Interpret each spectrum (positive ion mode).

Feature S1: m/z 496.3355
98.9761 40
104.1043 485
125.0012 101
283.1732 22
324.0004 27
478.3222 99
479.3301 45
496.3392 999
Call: Composition C24H51NO7P+; not identified further. A better scan would help confirm this. Retention 10.2 min.

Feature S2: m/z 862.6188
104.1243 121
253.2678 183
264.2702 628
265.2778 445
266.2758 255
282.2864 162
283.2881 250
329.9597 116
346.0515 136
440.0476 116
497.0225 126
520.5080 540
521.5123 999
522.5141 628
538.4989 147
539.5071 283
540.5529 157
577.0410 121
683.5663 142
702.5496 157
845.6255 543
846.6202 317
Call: Likely the lipid Hex2Cer 34:1;O2 (C46H87NO13, [M+H]+). Retention 10.4 min.

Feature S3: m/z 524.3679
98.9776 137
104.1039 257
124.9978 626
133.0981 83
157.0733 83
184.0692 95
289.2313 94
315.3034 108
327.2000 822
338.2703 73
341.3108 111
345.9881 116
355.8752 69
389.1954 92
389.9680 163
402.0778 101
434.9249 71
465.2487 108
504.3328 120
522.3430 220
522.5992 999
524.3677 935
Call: Composition C26H55NO7P+; not identified further. A better scan would help confirm this. Much of the strong signal is not assigned to this ion. Retention 10.9 min.

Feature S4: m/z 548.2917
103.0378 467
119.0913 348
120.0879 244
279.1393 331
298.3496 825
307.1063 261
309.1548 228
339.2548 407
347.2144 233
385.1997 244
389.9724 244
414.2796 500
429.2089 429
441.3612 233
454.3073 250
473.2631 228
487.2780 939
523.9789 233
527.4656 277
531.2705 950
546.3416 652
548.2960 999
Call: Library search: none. No formula scored well. Neutral losses: C2H5NO2 to 473.2631. Small ions: 103.0378 C4H7O3+. Retention 11.0 min.

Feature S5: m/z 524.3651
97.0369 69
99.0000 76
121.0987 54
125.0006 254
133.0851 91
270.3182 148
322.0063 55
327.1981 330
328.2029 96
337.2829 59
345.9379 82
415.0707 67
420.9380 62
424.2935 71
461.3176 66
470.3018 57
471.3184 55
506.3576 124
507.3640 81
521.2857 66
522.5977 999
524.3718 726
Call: Best ion formula, uncertain: C26H55NO7P+. Retention 11.1 min.

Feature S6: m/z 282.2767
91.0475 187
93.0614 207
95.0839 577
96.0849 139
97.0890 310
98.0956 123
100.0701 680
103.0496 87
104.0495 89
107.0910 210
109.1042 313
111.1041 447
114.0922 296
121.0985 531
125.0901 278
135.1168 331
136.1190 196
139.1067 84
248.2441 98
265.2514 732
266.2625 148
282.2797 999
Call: C18H36NO+; most likely C18H35NO as [M+H]+. No structure assigned. Retention 11.2 min.

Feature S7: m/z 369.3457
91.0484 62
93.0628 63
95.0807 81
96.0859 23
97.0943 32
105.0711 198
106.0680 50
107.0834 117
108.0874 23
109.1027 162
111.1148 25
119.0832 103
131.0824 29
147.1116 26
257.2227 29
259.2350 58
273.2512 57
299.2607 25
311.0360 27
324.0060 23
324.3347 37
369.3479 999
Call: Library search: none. No formula scored well. Small ions: 147.1116 C6H15N2O2+. Retention 11.2 min.

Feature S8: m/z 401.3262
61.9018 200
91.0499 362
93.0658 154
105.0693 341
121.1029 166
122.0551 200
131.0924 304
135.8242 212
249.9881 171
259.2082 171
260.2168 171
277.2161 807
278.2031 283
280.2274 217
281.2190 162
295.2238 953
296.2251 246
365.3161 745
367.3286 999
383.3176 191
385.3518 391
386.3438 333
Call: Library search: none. No formula scored well. Neutral losses: H2O to 383.3176. Small ions: 105.0693 C8H9+. Retention 11.2 min.

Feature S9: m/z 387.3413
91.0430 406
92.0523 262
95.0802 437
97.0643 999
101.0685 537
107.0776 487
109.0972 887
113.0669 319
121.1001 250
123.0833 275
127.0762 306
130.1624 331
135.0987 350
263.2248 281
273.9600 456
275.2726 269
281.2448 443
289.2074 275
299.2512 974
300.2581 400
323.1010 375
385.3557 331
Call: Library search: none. No formula scored well. Small ions: 121.1001 C9H13+. Retention 11.4 min.

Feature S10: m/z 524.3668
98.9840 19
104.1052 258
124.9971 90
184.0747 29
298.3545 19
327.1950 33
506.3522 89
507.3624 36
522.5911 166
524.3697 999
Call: Composition C26H55NO7P+; not identified further. Retention 11.6 min.

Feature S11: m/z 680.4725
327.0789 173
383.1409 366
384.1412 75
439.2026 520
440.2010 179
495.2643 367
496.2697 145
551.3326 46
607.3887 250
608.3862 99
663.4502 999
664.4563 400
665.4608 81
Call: [M+NH4]+ of C42H63O4P, probably Tris(2,4-di-tert-butylphenyl)phosphate, CC(C)(C)c1ccc(OP(=O)(Oc2ccc(C(C)(C)C)cc2C(C)(C)C)Oc2ccc(C(C)(C)C)cc2C(C)(C)C)c(C(C)(C)C)c1. Confidence 0.83. Retention 11.8 min.
Chance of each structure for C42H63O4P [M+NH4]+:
- Tris(2,4-di-tert-butylphenyl)phosphate, CC(C)(C)c1ccc(OP(=O)(Oc2ccc(C(C)(C)C)cc2C(C)(C)C)Oc2ccc(C(C)(C)C)cc2C(C)(C)C)c(C(C)(C)C)c1 (83%)
- none of these (17%)
Fragment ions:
- 383.1409 C22H24O4P+
- 439.2026 C26H32O4P+
- 495.2643 C30H40O4P+
- 607.3887 C38H56O4P+ (loss of C4H11N)
- 608.3862 C37H55NO4P+ (loss of C5H12)
- 663.4502 C42H64O4P+ (loss of NH3)

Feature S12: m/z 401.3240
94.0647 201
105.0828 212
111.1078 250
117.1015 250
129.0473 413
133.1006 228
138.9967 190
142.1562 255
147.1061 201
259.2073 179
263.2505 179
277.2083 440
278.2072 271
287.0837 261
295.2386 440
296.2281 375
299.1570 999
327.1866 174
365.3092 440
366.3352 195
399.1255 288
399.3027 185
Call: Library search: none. No formula scored well. Small ions: 133.1006 C10H13+, 117.1015 C5H13N2O+, 94.0647 C6H8N+. Retention 11.8 min.

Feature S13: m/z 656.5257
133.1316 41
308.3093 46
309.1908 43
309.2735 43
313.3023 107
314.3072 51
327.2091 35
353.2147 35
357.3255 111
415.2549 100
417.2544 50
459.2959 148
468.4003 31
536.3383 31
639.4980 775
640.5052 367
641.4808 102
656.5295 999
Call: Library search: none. No formula scored well. Neutral losses: NH3 to 639.4980. Small ions: 133.1316 C6H17N2O+. Retention 11.9 min.

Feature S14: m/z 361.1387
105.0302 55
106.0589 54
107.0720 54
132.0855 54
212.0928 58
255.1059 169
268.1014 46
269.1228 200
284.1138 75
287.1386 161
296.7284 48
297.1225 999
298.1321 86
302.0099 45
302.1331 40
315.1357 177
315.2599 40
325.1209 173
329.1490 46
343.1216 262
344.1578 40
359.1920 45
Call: C18H21N2O6+; most likely C18H20N2O6 as [M+H]+. No structure assigned. A better scan would help confirm this. Confidence 0.73. Retention 12.0 min.
Fragment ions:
- 105.0302 C2H5N2O3+
- 287.1386 C16H19N2O3+ (loss of C2H2O3)
- 297.1225 C17H17N2O3+ (loss of CH2O2 + H2O)

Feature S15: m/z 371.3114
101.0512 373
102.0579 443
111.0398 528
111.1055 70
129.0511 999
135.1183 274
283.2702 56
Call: Best ion formula, uncertain: C22H43O4+. A better scan would help confirm this. Much of the strong signal is not assigned to this ion. Retention 12.2 min.

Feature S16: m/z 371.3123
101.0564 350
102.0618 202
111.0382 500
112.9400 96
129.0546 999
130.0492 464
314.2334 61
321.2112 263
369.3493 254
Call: Best ion formula, uncertain: C22H43O4+. Much of the strong signal is not assigned to this ion. Retention 12.2 min.

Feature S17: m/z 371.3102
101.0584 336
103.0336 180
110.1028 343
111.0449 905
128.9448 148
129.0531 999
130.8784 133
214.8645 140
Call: Best ion formula, uncertain: C22H43O4+. A better scan would help confirm this. Retention 12.2 min.

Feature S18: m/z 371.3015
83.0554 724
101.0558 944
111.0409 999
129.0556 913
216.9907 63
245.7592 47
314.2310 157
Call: Best ion formula, uncertain: C24H39N2O+. The call may need more than this one scan. Much of the strong signal is not assigned to this ion. Retention 12.3 min.

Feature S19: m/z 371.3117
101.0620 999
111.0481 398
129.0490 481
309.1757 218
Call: Composition C22H43O4+; not identified further. Much of the strong signal is not assigned to this ion. Retention 12.4 min.

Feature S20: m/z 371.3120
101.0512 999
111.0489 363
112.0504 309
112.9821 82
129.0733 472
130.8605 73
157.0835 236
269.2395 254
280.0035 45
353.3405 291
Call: Composition C22H43O4+; not identified further. A better scan would help confirm this. Much of the strong signal is not assigned to this ion. Retention 12.5 min.

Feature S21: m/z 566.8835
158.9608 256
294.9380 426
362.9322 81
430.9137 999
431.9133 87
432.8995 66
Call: Reads as inorganic or metal-containing ion. Confidence 0.80. Retention 12.8 min.

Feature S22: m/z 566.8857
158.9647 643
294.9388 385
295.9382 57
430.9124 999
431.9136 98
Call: Reads as inorganic or metal-containing ion. Confidence 0.80. Retention 12.9 min.

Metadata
Organism or sample type: Homo sapiens
Mass spectrometer: micrOTOF-Q II
Study design: Metabolomics and lipidomics of cells infected with SARS-CoV-2 to find biomarkers of the inflammatory condition.
Method: HPLC-MS, micrOTOF-Q II
Title: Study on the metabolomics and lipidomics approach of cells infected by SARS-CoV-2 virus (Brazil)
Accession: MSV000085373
